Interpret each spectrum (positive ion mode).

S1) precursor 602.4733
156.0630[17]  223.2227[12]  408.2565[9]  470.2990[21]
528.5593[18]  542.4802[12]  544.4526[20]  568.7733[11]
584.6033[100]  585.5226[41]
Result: Best ion formula, uncertain: C37H64NO5+. This scan alone may not settle the call. RT 4837 s.

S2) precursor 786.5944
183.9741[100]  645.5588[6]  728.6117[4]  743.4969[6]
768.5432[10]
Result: Best ion formula, uncertain: C44H85NO8P+. Much of the strong signal is not assigned to this ion. RT 4685 s.

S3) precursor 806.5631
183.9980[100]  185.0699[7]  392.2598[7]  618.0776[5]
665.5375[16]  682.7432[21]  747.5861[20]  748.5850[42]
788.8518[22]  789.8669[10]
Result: Best ion formula, uncertain: C46H81NO8P+. Much of the strong signal is not assigned to this ion. RT 4606 s.

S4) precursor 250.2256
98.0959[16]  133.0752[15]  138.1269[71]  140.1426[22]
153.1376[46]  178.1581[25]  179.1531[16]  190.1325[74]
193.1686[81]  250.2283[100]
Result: Fragments with one fitting formula: 153.1376 C9H17N2+, 140.1426 C9H18N+, 138.1269 C9H16N+, 98.0959 C6H12N+. RT 4835 s.

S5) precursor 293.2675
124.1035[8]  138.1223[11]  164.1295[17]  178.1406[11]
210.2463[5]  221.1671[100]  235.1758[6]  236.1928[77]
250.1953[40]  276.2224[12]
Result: Ion formula C17H33N4+; adduct and structure open. This scan alone may not settle the call. Much of the strong signal is not assigned to this ion. RT 4814 s.

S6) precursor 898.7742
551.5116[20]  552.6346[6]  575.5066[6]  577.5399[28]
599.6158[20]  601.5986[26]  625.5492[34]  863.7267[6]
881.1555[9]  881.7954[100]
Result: Best ion formula, uncertain: C55H105NNaO6+. This ion alone may not settle the call. RT 4575 s.

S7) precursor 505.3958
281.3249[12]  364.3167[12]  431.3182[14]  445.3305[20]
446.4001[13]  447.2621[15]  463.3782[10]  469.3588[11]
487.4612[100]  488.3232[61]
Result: Best ion formula, uncertain: C30H53N2O4+. This scan alone may not settle the call. Much of the strong signal is not assigned to this ion. RT 4556 s.

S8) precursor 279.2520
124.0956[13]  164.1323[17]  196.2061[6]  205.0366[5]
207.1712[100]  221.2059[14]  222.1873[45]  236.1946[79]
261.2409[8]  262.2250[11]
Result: Best ion formula, uncertain: C16H31N4+. This scan alone may not settle the call. Much of the strong signal is not assigned to this ion. RT 4632 s.

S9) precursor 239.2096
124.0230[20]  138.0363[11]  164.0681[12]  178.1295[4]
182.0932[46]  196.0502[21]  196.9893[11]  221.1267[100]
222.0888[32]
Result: Ion formula C14H27N2O+; adduct and structure open. This scan alone may not settle the call. Much of the strong signal is not assigned to this ion. RT 4646 s.

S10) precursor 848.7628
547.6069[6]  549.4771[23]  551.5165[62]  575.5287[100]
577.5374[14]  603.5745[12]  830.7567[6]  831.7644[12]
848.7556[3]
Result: Best ion formula, uncertain: C53H102NO6+. This scan alone may not settle the call. RT 4553 s.

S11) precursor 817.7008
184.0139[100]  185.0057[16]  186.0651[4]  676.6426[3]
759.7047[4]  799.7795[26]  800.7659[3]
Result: Best ion formula, uncertain: C47H96N2O6P+. The selected precursor is its M+2 isotope peak. (p = 0.53). RT 4714 s.

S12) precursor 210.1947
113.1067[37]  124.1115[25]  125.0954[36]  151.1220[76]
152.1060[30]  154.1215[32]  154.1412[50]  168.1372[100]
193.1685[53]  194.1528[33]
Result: Ion formula C12H24N3+; adduct and structure open. This scan alone may not settle the call. Much of the strong signal is not assigned to this ion. RT 4593 s.

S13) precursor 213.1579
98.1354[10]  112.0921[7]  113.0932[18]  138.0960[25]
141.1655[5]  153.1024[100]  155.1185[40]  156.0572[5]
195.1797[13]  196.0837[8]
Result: Best ion formula, uncertain: C11H21N2O2+. RT 4632 s.

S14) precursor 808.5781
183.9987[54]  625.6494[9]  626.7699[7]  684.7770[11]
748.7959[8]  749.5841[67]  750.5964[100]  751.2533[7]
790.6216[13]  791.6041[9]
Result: Best ion formula, uncertain: C46H83NO8P+. RT 4767 s.

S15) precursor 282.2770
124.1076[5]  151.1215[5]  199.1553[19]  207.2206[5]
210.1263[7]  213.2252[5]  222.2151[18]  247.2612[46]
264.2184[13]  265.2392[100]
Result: Best ion formula, uncertain: C18H36NO+. RT 4676 s.

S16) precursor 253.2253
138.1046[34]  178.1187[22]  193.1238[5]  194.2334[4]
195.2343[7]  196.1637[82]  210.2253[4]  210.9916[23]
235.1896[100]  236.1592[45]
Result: Ion formula C15H29N2O+; adduct and structure open. This scan alone may not settle the call. Much of the strong signal is not assigned to this ion. RT 4679 s.

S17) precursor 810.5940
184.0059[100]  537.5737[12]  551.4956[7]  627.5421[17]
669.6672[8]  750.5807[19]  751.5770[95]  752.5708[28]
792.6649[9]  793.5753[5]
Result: Best ion formula, uncertain: C46H85NO8P+. This scan alone may not settle the call. RT 4822 s.

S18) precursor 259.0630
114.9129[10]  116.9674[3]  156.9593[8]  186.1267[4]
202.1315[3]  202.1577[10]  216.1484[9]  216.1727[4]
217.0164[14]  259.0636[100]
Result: Mass differences fit C3H6 to 217.0164. RT 4807 s.

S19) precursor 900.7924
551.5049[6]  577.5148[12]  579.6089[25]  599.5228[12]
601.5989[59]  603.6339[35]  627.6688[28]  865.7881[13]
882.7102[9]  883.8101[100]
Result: Best ion formula, uncertain: C57H106NO6+. RT 4666 s.

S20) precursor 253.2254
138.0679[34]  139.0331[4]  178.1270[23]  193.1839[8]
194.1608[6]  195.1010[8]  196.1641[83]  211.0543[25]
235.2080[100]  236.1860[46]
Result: Ion formula C15H29N2O+; adduct and structure open. This scan alone may not settle the call. Much of the strong signal is not assigned to this ion. RT 4744 s.

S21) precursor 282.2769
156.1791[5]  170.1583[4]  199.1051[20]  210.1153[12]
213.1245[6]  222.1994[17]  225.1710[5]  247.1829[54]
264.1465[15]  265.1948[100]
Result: Best ion formula, uncertain: C18H36NO+. Much of the strong signal is not assigned to this ion. RT 4603 s.

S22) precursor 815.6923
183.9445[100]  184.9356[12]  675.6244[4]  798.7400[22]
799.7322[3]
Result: Best ion formula, uncertain: C47H96N2O6P+. This scan alone may not settle the call. Much of the strong signal is not assigned to this ion. RT 4748 s.

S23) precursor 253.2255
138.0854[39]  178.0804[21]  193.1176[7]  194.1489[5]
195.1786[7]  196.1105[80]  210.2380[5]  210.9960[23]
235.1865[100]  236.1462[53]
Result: Ion formula C15H29N2O+; adduct and structure open. This scan alone may not settle the call. Much of the strong signal is not assigned to this ion. RT 4816 s.

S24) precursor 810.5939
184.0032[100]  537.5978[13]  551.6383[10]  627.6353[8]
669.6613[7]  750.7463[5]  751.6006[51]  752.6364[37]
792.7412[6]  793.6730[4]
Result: Best ion formula, uncertain: C46H85NO8P+. RT 4680 s.

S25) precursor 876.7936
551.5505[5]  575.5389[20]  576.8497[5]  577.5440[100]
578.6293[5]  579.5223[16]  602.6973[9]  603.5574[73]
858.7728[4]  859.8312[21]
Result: Ion formula C55H106NO6+; adduct and structure open. This scan alone may not settle the call. RT 4640 s.

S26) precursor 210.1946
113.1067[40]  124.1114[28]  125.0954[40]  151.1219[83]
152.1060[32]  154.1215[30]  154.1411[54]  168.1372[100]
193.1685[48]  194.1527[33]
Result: Ion formula C12H24N3+; adduct and structure open. This scan alone may not settle the call. RT 4685 s.

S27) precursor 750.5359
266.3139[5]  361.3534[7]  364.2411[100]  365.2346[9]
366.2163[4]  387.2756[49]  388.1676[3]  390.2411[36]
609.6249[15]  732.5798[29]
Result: Ion formula C43H77NO7P+; adduct and structure open. This scan alone may not settle the call. RT 4639 s.

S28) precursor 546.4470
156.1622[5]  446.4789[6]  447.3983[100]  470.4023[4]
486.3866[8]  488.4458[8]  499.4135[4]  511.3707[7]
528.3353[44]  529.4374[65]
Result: Best ion formula, uncertain: C34H60NO4+. RT 4647 s.

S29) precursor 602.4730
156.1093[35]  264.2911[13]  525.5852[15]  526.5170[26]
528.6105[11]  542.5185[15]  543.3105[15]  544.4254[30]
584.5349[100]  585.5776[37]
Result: Best ion formula, uncertain: C37H64NO5+. This scan alone may not settle the call. Much of the strong signal is not assigned to this ion. RT 4623 s.

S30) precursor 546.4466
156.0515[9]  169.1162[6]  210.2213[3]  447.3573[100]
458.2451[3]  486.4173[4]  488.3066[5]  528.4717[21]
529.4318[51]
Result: Best ion formula, uncertain: C34H60NO4+. Much of the strong signal is not assigned to this ion. RT 4579 s.

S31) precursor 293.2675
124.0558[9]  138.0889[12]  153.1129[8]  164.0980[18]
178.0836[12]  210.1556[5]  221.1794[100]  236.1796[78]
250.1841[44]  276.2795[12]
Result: Ion formula C17H33N4+; adduct and structure open. This scan alone may not settle the call. Much of the strong signal is not assigned to this ion. RT 4568 s.

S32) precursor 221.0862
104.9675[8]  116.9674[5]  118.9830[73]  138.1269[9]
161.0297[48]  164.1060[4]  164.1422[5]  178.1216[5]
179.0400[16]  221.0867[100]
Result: Mass differences fit C3H6 to 179.0400. RT 4722 s.

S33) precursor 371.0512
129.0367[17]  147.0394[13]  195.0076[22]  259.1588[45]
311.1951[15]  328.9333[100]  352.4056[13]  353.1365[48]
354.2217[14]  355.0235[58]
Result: Reads as metal adduct ion. This scan alone may not settle the call. (p = 0.76). RT 4642 s.

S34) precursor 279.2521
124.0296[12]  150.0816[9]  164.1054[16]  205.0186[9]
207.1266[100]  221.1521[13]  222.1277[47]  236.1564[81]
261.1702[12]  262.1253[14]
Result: Best ion formula, uncertain: C16H31N4+. This scan alone may not settle the call. Much of the strong signal is not assigned to this ion. RT 4756 s.

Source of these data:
Source: Mus musculus
Run details: method: LC-MS/MS lipidomics, HSS T3 column, Velos Orbitrap, positive mode; material: lung; strain: C57BL/6J
Project: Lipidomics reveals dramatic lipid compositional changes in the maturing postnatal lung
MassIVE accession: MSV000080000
